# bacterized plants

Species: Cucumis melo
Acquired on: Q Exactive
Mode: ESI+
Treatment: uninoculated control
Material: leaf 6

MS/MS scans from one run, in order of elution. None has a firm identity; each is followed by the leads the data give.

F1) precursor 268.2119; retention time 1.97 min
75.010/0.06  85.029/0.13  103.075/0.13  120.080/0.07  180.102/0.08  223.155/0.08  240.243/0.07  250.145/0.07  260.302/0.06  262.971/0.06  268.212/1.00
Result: Tentative composition C12H30NO5+. A better scan would help confirm this.

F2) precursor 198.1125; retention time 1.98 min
91.054/0.02  93.070/0.09 [C7H9+]  94.065/0.09 [C6H8N+]  95.073/0.09  96.081/0.32 [C6H10N+]  97.065/0.03  108.081/0.09 [C7H10N+ (loss of C3H6O3)]  110.096/0.64 [C7H12N+ (loss of C3H4O3)]  120.081/0.35 [C8H10N+ (loss of C2H6O3)]  136.076/0.02  138.091/0.96 [C8H12NO+ (loss of C2H4O2)]  148.076/0.10 [C9H10NO+ (loss of CH6O2)]  166.086/1.00 [C9H12NO2+ (loss of CH4O)]  198.112/0.40 [C10H16NO3+ precursor]
Result: Likely formula C10H15NO3 ([M+H]+, ion C10H16NO3+). (p = 0.86)

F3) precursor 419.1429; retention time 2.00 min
148.037/0.06 [C6H7NNaO2+]  179.055/1.00 [C6H11O6+]  190.047/0.05 [C8H9NNaO3+]  192.063/0.17 [C8H11NNaO3+]  249.061/0.41 [C9H13O8+]  264.084/0.55 [C11H15NNaO5+]  300.108/0.06 [C13H18NO7+]  360.130/0.10  375.164/0.09  419.143/0.80 [C18H24N2NaO8+ precursor]
Result: Tentative composition C18H24N2NaO8+. Another ion of the same compound would help confirm this. (p = 0.80)

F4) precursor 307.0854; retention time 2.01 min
93.033/0.04 [C6H5O+]  95.060/0.01  96.068/0.01  108.044/0.02 [C6H6NO+]  120.045/0.06 [C7H6NO+ (piece *c1ccc(NC=O)cc1)]  122.071/0.02 [C6H8N3+ (piece *Nc1nc(C)cc(C)n1)]  123.079/0.09 [C6H9N3+•]  124.087/0.24 [C6H10N3+ (piece *Nc1nc(C)cc(C)n1)]  136.039/0.09 [C7H6NO2+]  138.055/0.02 [C7H8NO2+]  148.051/0.04 [C7H6N3O+]  184.006/0.18 [C7H6NO3S+ (piece *S(=O)(=O)c1ccc(NC=O)cc1)]  204.044/0.35 [C6H10N3O3S+]  213.113/0.01  241.108/0.15 [C13H13N4O+ (loss of H2O2S)]  307.086/1.00 [C13H15N4O3S+ precursor]
Result: Likely Cc1cc(C)nc(NS(=O)(=O)c2ccc(NC=O)cc2)n1 (C13H14N4O3S, [M+H]+). Class: Benzene and substituted derivatives. (p = 0.73).
Ranked candidates for C13H14N4O3S [M+H]+: Cc1cc(C)nc(NS(=O)(=O)c2ccc(NC=O)cc2)n1: 0.73; other: 0.27

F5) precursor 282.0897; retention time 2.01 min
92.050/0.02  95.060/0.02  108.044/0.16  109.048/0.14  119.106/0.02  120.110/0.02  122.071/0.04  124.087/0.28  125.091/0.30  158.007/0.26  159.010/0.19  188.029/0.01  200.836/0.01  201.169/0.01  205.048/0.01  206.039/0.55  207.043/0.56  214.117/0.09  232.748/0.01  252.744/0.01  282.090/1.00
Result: Fragments with one fitting formula: 124.087 C6H10N3+, 122.071 C6H8N3+, 108.044 C6H6NO+.

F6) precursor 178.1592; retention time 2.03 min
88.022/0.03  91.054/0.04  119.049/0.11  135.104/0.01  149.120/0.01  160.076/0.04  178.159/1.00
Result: Tentative composition C12H20N+.

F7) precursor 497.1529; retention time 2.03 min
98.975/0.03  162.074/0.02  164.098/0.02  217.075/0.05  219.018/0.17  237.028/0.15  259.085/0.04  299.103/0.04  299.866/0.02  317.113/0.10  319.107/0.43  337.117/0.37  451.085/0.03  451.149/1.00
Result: Neutral losses: CH2O2 to 451.149. Tentative formulas, best first: C21H29N4O6S2+ (97% of fragment height).

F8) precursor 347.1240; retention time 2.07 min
85.028/0.05 [C4H5O2+]  120.045/0.04 [C7H6NO+]  138.055/0.13 [C7H8NO2+]  164.071/0.06 [C9H10NO2+]  166.050/0.05 [C8H8NO3+]  167.107/0.13 [C10H15O2+]  182.081/0.07 [C9H12NO3+]  185.041/0.04  185.118/0.23  226.086/0.15 [C14H12NO2+]  241.098/0.22 [C14H13N2O2+]  268.096/0.08 [C16H14NO3+ (loss of CH5NO3)]  269.092/0.19 [C15H13N2O3+ (loss of C2H6O3)]  283.109/0.05 [C16H15N2O3+ (loss of CH2O2 + H2O)]  286.108/0.12 [C16H16NO4+ (loss of CH3NO2)]  287.103/0.22 [C15H15N2O4+ (loss of C2H4O2)]  301.117/0.28  303.134/0.05 [C16H19N2O4+ (loss of CO2)]  311.103/0.15 [C17H15N2O4+ (loss of 2 H2O)]  319.130/0.04 [C16H19N2O5+ (loss of CO)]  329.110/0.12  347.124/1.00 [C17H19N2O6+ precursor]
Result: Likely formula C17H18N2O6 ([M+H]+, ion C17H19N2O6+). (p = 0.76)
